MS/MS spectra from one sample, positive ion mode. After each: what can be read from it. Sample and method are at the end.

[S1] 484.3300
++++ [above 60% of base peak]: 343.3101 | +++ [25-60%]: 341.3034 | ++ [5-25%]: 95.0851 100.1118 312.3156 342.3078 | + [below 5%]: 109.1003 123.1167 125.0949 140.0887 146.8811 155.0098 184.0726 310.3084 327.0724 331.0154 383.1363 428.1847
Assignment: Fragments with one fitting formula: 100.1118 C6H14N+, 95.0851 C7H11+. tR 21.5 min.

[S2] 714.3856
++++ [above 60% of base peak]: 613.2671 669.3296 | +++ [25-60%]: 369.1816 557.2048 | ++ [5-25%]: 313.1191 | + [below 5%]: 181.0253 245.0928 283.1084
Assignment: Candidate ion formulas, none certain: C30H61NNaO16+, score 0.09. Precursor loses C2H7N to 669.3296. tR 20.4 min.

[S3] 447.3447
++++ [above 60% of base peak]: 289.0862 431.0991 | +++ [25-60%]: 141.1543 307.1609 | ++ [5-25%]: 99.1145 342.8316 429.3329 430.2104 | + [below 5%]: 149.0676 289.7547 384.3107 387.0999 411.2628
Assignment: Tentative composition C28H47O4+. Some main peaks are unassigned, so the spectrum may be mixed. tR 32.2 min.

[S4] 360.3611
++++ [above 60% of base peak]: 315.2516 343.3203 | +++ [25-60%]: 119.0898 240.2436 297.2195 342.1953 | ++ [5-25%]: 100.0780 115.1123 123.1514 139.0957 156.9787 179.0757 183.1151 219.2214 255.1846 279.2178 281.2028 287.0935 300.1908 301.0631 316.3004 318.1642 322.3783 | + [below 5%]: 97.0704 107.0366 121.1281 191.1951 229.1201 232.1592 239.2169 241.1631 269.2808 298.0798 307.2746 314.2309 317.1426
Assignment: Tentative composition C25H46N+. Some main peaks are unassigned, so the spectrum may be mixed. tR 25.6 min.

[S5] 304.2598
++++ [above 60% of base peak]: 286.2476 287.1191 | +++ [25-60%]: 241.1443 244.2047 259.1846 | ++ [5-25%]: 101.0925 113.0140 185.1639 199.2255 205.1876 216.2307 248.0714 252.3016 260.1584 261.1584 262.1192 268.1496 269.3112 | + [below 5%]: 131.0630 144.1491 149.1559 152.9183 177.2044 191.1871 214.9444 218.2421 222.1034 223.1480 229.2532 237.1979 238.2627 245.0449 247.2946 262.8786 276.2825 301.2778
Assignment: Tentative composition C18H35NNaO+. Another ion of the same compound would help confirm this. Some main peaks are unassigned, so the spectrum may be mixed. tR 21.7 min.

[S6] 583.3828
++++ [above 60% of base peak]: 219.1045 [C16H13N+•] 220.0963 [C12H14NO3+] | +++ [25-60%]: 567.4083 | ++ [5-25%]: 220.8079 371.2599 [C27H33N+•] 521.4883 528.1869 566.2867 | + [below 5%]: 203.1505 455.2553 510.6125 511.3666 527.2047 539.3805 541.3642 548.4728
Assignment: Tentatively CC(C)(C)c1cc(Cn2c(=O)[nH]c(=O)n(Cc3cc(C(C)(C)C)c(O)c(C(C)(C)C)c3)c2=O)cc(C(C)(C)C)c1O (C33H47N3O5, [M+NH4]+). Another ion of the same compound would help confirm this. Estimated probability 0.65. tR 19.4 min.

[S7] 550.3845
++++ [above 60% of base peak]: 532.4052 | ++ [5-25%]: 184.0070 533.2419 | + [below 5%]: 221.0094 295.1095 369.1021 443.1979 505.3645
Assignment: Tentative composition C28H57NO7P+. Some main peaks are unassigned, so the spectrum may be mixed. tR 22.0 min.

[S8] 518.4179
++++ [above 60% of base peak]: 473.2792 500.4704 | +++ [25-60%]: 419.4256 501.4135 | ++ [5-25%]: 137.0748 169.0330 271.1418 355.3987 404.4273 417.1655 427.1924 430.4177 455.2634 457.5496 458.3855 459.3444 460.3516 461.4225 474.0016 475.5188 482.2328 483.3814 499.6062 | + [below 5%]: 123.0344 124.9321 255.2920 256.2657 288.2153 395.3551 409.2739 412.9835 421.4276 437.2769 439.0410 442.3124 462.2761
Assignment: Tentative composition C32H56NO4+. Some main peaks are unassigned, so the spectrum may be mixed. tR 32.0 min.

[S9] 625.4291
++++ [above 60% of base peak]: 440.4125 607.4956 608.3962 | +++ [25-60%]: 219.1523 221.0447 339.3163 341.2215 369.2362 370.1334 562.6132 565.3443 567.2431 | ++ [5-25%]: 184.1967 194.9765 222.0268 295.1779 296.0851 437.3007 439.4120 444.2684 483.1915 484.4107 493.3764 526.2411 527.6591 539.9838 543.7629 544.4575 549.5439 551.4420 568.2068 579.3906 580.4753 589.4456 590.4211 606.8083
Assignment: Precursor loses C2H6O to 579.3906, C2H8NO4P to 484.4107. tR 22.5 min.

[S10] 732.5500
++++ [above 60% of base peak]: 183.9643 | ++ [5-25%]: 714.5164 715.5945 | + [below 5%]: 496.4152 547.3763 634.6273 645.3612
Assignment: Candidate ion formulas, none certain: C40H79NO8P+, score 0.56. If right, neutral C40H78NO8P, [M+H]+. tR 28.5 min.

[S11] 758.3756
++++ [above 60% of base peak]: 281.0411 503.1252 [C24H25NO9S+•] | +++ [25-60%]: 184.0405 [C6H8N4OS+•] 429.0569 [C14H15N5O9S+•] | ++ [5-25%]: 221.1032 [C10H13N4O2+] 283.2400 [C21H31+] 295.1479 299.0148 341.0479 355.0753 415.1009 504.1626 573.6255 637.3417 660.5383 671.3364 [C36H51N2O8S+ (C2H5N3O lost)] 673.4645 677.6389 695.7283 697.4469 698.4835 699.5979 740.4860 741.5310 | + [below 5%]: 445.1682 576.5099 617.3397 646.5764 652.2219 676.4325 700.5399 701.5391 702.6522 722.5483 723.6143 726.5850
Assignment: Tentative composition C38H56N5O9S+. Estimated probability 0.66. tR 20.1 min.
Candidates for C38H55N5O9S [M+H]+, with the chance of each: 0.30 Vaniprevir, CCC1CC1(NC(=O)C1CC2CN1C(=O)C(C(C)(C)C)N=C(O)OCC(C)(C)CCCCc1cccc3c1CN(C3)C(=O)O2)C(=O)NS(=O)(=O)C1CC1; 0.70 not listed

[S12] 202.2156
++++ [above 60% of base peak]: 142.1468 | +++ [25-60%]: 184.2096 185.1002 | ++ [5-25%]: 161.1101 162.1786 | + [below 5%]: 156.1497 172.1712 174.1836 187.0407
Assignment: Tentative composition C12H28NO+. Some main peaks are unassigned, so the spectrum may be mixed. tR 25.6 min.

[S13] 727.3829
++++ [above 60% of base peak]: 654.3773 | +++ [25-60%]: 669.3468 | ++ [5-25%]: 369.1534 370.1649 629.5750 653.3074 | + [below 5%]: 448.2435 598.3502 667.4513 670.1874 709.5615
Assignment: Unassigned. tR 24.5 min.

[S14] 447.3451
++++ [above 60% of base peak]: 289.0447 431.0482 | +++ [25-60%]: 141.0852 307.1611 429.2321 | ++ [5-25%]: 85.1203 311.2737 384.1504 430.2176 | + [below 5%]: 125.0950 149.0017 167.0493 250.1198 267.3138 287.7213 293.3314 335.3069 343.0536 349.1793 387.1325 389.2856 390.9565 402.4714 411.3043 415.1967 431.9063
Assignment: Tentative composition C28H47O4+. Some main peaks are unassigned, so the spectrum may be mixed. tR 20.9 min.

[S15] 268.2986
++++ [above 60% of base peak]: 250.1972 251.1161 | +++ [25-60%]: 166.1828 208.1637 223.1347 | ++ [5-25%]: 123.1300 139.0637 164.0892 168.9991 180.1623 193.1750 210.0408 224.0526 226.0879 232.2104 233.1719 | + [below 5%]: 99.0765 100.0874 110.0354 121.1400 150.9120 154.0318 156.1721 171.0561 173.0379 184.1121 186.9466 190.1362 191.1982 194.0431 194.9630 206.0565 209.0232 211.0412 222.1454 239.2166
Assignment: Tentative composition C18H38N+. Some main peaks are unassigned, so the spectrum may be mixed. tR 21.1 min.

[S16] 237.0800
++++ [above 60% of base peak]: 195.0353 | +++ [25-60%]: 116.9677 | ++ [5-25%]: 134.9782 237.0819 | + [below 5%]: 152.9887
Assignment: Likely calcium adduct ion: CaC8H21O3S+. Estimated probability 0.93. tR 20.1 min.

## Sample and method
Organism or sample type: Mus musculus
Instrument: LTQ Orbitrap Velos
Study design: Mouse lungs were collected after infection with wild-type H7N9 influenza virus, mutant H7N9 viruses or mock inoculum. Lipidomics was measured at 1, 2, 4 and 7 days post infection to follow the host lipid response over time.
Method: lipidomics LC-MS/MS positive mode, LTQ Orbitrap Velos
Material: lung
Time: 1 days
Data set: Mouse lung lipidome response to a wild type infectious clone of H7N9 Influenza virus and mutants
Keywords: omics, lipidomics, H7N9
